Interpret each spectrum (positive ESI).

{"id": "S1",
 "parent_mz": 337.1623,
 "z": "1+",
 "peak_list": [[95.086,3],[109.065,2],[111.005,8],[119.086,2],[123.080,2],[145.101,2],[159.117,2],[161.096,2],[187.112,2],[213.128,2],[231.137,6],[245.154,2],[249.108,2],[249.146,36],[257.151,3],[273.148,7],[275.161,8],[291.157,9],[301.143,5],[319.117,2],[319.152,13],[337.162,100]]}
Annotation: C16H26NaO6+; most likely C16H26O6 as [M+Na]+. No structure assigned. This scan alone may not settle the call. Estimated probability 0.76. Observed at 355 s.
Peaks:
m/z 337.162 precursor
m/z 319.152 C16H24NaO5+
m/z 291.157 C15H24NaO4+
m/z 275.161 C15H24NaO3+
m/z 257.151 C15H22NaO2+
m/z 249.146 C13H22NaO3+
m/z 245.154 C16H21O2+
m/z 213.128 C15H17O+
m/z 187.112 C13H15O+
m/z 161.096 C11H13O+
m/z 159.117 C12H15+
m/z 145.101 C11H13+
m/z 123.080 C8H11O+
m/z 119.086 C9H11+
m/z 111.005 C3H4NaO3+
m/z 109.065 C7H9O+
m/z 95.086 C7H11+

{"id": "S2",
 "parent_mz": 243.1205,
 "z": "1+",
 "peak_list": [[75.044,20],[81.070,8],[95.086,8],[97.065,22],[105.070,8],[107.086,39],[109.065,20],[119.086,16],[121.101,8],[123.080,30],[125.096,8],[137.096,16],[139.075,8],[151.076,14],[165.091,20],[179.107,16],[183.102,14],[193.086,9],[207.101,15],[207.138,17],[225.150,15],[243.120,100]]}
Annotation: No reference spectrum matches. Formula candidates: C10H20NaO5+ (score 0.30, explains 76%). Fragments with one fitting formula: 119.086 C9H11+, 107.086 C8H11+, 105.070 C8H9+, 81.070 C6H9+, 75.044 C3H7O2+. Observed at 356 s.

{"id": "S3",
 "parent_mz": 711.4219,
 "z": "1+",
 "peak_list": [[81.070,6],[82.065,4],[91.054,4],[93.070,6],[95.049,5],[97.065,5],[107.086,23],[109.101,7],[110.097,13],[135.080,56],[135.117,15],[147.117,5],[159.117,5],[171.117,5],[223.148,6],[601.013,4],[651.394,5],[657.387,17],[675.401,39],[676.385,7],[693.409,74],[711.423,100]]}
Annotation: Tentative composition C40H59N2O9+. Another ion of the same compound would help confirm this. Estimated probability 0.67. Observed at 358 s.
Peaks:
m/z 711.423 precursor
m/z 693.409 C40H57N2O8+
m/z 676.385 C40H54NO8+
m/z 675.401 C40H55N2O7+
m/z 657.387 C37H55NO9+•
m/z 223.148 C17H19+
m/z 171.117 C13H15+
m/z 159.117 C12H15+
m/z 147.117 C11H15+
m/z 135.117 C10H15+
m/z 135.080 C9H11O+
m/z 110.097 C7H12N+
m/z 109.101 C8H13+
m/z 107.086 C8H11+
m/z 97.065 C6H9O+
m/z 95.049 C6H7O+
m/z 93.070 C7H9+
m/z 91.054 C7H7+
m/z 82.065 C5H8N+
m/z 81.070 C6H9+

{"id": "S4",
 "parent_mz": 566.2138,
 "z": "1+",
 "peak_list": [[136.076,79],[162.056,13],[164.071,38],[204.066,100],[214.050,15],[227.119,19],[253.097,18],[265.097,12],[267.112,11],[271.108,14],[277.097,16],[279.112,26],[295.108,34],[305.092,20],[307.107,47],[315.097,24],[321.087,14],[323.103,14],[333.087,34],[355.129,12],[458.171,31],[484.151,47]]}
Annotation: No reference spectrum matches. Formula candidates: C29H32N3O9+ (score 0.18, explains 100%). Fragments with one fitting formula: 136.076 C8H10NO+. Possible markers: 136.076 (tyrosine immonium). Observed at 358 s.

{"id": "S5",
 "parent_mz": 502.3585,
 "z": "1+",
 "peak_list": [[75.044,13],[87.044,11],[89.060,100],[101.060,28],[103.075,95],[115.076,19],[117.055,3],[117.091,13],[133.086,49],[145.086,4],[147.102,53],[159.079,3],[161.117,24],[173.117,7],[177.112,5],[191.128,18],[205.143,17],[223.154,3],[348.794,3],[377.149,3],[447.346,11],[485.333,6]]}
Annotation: [M+NH4]+ of C23H48O10; best candidate, uncertain: CCCCOCCOCCOCCOCCOCCOCCOCCOCCOCCOC. Likely class: Organooxygen compounds. Estimated probability 0.51. Observed at 360 s.
Peaks:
m/z 485.333 C23H49O10+
m/z 205.143 C10H21O4+
m/z 191.128 C9H19O4+
m/z 177.112 C8H17O4+
m/z 173.117 C9H17O3+
m/z 161.117 C8H17O3+
m/z 147.102 C7H15O3+
m/z 145.086 C7H13O3+
m/z 133.086 C6H13O3+
m/z 117.091 C6H13O2+
m/z 115.076 C6H11O2+
m/z 103.075 C5H11O2+
m/z 101.060 C5H9O2+
m/z 89.060 C4H9O2+
m/z 87.044 C4H7O2+
m/z 75.044 C3H7O2+
Possible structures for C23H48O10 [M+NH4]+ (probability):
CCCCOCCOCCOCCOCCOCCOCCOCCOCCOCCOC, p=0.51
something else, p=0.49

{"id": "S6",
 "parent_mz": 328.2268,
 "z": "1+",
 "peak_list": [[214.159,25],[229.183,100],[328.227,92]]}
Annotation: Tentative composition C21H30NO2+. Estimated probability 0.80. Observed at 360 s.
Peaks:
m/z 328.227 precursor
m/z 229.183 C16H23N+•
m/z 214.159 C15H20N+

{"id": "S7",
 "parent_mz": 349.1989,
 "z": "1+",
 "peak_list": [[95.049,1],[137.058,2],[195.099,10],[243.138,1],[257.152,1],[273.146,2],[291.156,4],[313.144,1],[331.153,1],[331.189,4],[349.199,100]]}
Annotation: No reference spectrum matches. Formula candidates: C18H30NaO5+ (score 0.71, explains 88%). If right, neutral C18H30O5, [M+Na]+. Under C18H30NaO5+: fragments: 331.189 C18H28NaO4+, 291.156 C15H24NaO4+, 273.146 C15H22NaO3+, 257.152 C15H22NaO2+, 243.138 C16H19O2+, 195.099 C9H16NaO3+, 137.058 C6H10NaO2+, 95.049 C6H7O+. Neutral losses: H2O to 331.189. Observed at 361 s.

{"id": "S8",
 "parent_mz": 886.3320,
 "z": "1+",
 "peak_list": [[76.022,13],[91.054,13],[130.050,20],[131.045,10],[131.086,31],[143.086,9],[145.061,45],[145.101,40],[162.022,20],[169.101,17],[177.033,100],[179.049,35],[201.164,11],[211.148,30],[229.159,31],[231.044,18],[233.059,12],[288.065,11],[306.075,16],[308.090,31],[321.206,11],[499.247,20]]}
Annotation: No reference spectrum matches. No formula scored well. Fragments with one fitting formula: 169.101 C13H13+, 145.101 C11H13+, 145.061 C5H9N2O3+, 143.086 C11H11+, 131.086 C10H11+, 130.050 C5H8NO3+, 91.054 C7H7+. Observed at 362 s.

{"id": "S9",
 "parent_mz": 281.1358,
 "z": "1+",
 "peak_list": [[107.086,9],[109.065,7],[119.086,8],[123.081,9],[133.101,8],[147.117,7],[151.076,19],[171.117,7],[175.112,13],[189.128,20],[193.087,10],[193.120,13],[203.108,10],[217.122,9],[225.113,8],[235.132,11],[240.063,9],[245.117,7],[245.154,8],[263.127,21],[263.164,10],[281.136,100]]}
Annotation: Tentative composition C13H22NaO5+. Estimated probability 0.65. Observed at 364 s.
Peaks:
m/z 281.136 precursor
m/z 225.113 C12H17O4+
m/z 203.108 C13H15O2+
m/z 193.120 C10H18NaO2+
m/z 193.087 C11H13O3+
m/z 189.128 C13H17O+
m/z 175.112 C12H15O+
m/z 151.076 C9H11O2+
m/z 147.117 C11H15+
m/z 133.101 C10H13+
m/z 123.081 C8H11O+
m/z 119.086 C9H11+
m/z 109.065 C7H9O+
m/z 107.086 C8H11+

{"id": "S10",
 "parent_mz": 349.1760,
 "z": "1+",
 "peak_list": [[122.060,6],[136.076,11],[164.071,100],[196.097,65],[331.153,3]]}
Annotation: Tentative composition C18H25N2O5+. Estimated probability 0.79. Observed at 365 s.
Peaks:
m/z 196.097 C10H14NO3+
m/z 164.071 C9H10NO2+
m/z 136.076 C8H10NO+
m/z 122.060 C7H8NO+

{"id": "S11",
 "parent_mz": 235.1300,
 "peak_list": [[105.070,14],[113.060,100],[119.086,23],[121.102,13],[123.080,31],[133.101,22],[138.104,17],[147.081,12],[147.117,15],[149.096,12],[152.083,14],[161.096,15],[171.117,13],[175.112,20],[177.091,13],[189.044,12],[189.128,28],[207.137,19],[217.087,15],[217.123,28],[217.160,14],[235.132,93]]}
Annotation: Tentative composition C12H20NaO3+. The call may need more than this one scan. Estimated probability 0.74. Observed at 367 s.
Peaks:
m/z 235.132 precursor
m/z 175.112 C12H15O+
m/z 161.096 C11H13O+
m/z 152.083 C9H12O2+•
m/z 149.096 C10H13O+
m/z 147.117 C11H15+
m/z 147.081 C10H11O+
m/z 133.101 C10H13+
m/z 123.080 C8H11O+
m/z 121.102 C9H13+
m/z 119.086 C9H11+
m/z 113.060 C6H9O2+
m/z 105.070 C8H9+

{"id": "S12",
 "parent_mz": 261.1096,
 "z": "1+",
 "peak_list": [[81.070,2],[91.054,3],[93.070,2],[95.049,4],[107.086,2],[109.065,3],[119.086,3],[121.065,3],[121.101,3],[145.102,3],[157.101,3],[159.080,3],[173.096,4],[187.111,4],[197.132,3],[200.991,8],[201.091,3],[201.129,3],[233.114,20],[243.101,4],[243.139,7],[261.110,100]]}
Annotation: Tentative composition C13H18NaO4+. This scan alone may not settle the call. Estimated probability 0.89. Observed at 370 s.
Peaks:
m/z 261.110 precursor
m/z 233.114 C12H18NaO3+
m/z 201.091 C13H13O2+
m/z 187.111 C13H15O+
m/z 173.096 C12H13O+
m/z 159.080 C11H11O+
m/z 157.101 C12H13+
m/z 145.102 C11H13+
m/z 121.101 C9H13+
m/z 121.065 C8H9O+
m/z 119.086 C9H11+
m/z 109.065 C7H9O+
m/z 107.086 C8H11+
m/z 95.049 C6H7O+
m/z 93.070 C7H9+
m/z 91.054 C7H7+
m/z 81.070 C6H9+

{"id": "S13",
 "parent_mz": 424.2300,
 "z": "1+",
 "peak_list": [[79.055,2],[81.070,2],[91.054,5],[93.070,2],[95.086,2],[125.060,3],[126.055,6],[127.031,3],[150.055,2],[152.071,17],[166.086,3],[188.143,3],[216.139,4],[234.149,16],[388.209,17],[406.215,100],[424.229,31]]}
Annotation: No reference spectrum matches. No formula scored well. Neutral losses: 2 H2O to 388.209. Fragments with one fitting formula: 152.071 C8H10NO2+, 126.055 C6H8NO2+, 91.054 C7H7+. Observed at 370 s.

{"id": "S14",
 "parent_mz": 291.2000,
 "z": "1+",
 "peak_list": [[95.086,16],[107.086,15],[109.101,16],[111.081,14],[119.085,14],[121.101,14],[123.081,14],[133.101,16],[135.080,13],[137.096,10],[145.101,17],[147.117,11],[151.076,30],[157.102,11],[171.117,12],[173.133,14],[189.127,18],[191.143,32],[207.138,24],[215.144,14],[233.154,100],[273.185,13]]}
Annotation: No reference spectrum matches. No formula scored well. Observed at 370 s.

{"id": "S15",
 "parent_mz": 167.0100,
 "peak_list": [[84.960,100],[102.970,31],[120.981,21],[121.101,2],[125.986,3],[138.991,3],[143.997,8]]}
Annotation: Likely calcium adduct ion: CaC3H8N2O2Na+. Estimated probability 0.86. Observed at 371 s.

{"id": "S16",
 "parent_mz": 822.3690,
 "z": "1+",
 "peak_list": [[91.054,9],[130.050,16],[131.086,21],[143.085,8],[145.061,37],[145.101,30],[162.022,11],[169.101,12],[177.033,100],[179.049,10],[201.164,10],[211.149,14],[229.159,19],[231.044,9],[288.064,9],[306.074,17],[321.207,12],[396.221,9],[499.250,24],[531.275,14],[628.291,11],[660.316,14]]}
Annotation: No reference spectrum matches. No formula scored well. Neutral losses: C6H10O5 to 660.316. Fragments with one fitting formula: 169.101 C13H13+, 145.101 C11H13+, 145.061 C5H9N2O3+, 143.085 C11H11+, 131.086 C10H11+, 130.050 C5H8NO3+, 91.054 C7H7+. Observed at 372 s.

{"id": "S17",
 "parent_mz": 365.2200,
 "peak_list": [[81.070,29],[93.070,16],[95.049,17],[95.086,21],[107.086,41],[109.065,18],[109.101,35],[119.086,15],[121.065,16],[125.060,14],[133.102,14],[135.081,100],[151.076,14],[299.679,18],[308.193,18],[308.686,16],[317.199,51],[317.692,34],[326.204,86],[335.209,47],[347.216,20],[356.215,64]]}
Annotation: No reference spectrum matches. No formula scored well. Neutral losses: CH2O to 335.209. Fragments with one fitting formula: 135.081 C9H11O+, 133.102 C10H13+, 125.060 C7H9O2+, 121.065 C8H9O+, 119.086 C9H11+, 109.101 C8H13+, 109.065 C7H9O+, 107.086 C8H11+, 95.086 C7H11+, 95.049 C6H7O+, 93.070 C7H9+, 81.070 C6H9+. Observed at 376 s.

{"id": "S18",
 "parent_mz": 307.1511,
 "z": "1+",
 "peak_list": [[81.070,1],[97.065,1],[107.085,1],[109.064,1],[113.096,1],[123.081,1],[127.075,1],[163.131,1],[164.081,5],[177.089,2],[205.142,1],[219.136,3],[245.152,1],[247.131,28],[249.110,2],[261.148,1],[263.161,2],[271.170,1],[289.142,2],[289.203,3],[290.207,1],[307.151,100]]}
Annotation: C15H24NaO5+; most likely C15H24O5 as [M+Na]+. No structure assigned. This scan alone may not settle the call. Estimated probability 0.88. Observed at 379 s.
Peaks:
m/z 307.151 precursor
m/z 289.142 C15H22NaO4+
m/z 249.110 C12H18NaO4+
m/z 247.131 C13H20NaO3+
m/z 219.136 C12H20NaO2+
m/z 177.089 C9H14NaO2+
Possible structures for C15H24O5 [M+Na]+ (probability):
Dihydroartemisinin, CC1CCC2C(C)C(O)OC3OC4(C)CCC1C32OO4, p=0.13
CCC1C(O)OC2OC3CCC4C(C)CCC1C24OO3, p=0.07
CC1CCC2C(C)C(O)OC3OC4(C)OC32C1CC4O, p=0.03
COC1OC2OC3(C)CC4C(C)CCC(C1C)C24OO3, p=0.03
CC1C(O)OC2OC3(C)CCC4(C)CCCC1C24OO3, p=0.03
something else, p=0.71

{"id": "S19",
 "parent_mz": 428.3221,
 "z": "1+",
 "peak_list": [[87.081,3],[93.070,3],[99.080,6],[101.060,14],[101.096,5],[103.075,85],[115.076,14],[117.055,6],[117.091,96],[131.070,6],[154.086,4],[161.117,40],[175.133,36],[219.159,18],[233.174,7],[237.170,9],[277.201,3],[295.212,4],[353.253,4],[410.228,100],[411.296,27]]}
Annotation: C20H46NO8+; most likely C20H42O8 as [M+NH4]+. No structure assigned. Estimated probability 0.94. Observed at 379 s.
Peaks:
m/z 411.296 C20H43O8+
m/z 295.212 C14H31O6+
m/z 237.170 C11H25O5+
m/z 233.174 C12H25O4+
m/z 219.159 C11H23O4+
m/z 175.133 C9H19O3+
m/z 161.117 C8H17O3+
m/z 154.086 C8H12NO2+
m/z 131.070 C6H11O3+
m/z 117.091 C6H13O2+
m/z 117.055 C5H9O3+
m/z 115.076 C6H11O2+
m/z 103.075 C5H11O2+
m/z 101.096 C6H13O+
m/z 101.060 C5H9O2+
m/z 99.080 C6H11O+

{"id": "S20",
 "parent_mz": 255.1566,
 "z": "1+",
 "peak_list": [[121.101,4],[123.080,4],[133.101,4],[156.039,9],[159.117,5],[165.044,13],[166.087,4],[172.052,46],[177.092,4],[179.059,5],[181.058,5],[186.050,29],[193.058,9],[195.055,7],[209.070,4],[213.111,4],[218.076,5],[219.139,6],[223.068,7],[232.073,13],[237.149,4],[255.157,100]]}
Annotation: Ion formula C12H24NaO4+; adduct and structure open. Another ion of the same compound would help confirm this. Some main peaks are unassigned, so the spectrum may be mixed. Observed at 381 s.

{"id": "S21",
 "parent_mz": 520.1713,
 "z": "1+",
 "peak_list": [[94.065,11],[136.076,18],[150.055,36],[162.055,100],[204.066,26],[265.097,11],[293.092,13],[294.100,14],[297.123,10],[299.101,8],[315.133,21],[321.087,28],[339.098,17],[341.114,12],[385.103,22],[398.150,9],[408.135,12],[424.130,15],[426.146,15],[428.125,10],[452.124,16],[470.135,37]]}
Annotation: Tentative composition C27H26N3O8+. Estimated probability 0.70. Observed at 382 s.
Peaks:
m/z 470.135 C26H20N3O6+
m/z 452.124 C26H18N3O5+
m/z 428.125 C24H18N3O5+
m/z 426.146 C25H20N3O4+
m/z 424.130 C25H18N3O4+
m/z 408.135 C25H18N3O3+
m/z 398.150 C24H20N3O3+
m/z 385.103 C19H17N2O7+
m/z 341.114 C18H17N2O5+
m/z 339.098 C18H15N2O5+
m/z 321.087 C18H13N2O4+
m/z 315.133 C17H19N2O4+
m/z 297.123 C17H17N2O3+
m/z 294.100 C17H14N2O3+•
m/z 293.092 C17H13N2O3+
m/z 265.097 C16H13N2O2+
m/z 204.066 C11H10NO3+
m/z 162.055 C9H8NO2+
m/z 150.055 C8H8NO2+
m/z 136.076 C8H10NO+
m/z 94.065 C6H8N+

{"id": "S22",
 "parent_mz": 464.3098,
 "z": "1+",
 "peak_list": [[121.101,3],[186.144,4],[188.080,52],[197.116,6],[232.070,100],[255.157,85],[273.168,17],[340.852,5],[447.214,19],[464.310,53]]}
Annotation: C23H43N3NaO5+; most likely C23H43N3O5 as [M+Na]+. No structure assigned. Another ion of the same compound would help confirm this. Estimated probability 0.87. Observed at 382 s.
Peaks:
m/z 464.310 precursor
m/z 273.168 C12H26NaO5+
m/z 255.157 C12H24NaO4+
m/z 197.116 C9H18NaO3+
m/z 188.080 C8H11N3NaO+

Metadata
Sample origin: Pseudo-nitzschia hasleana
Instrument: Q-Exactive
Sample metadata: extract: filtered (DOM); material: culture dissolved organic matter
Title: Pseudonitzschia Metabolomes
Tags: Pseudonitzschia, DOM, Non-targted metabolomics
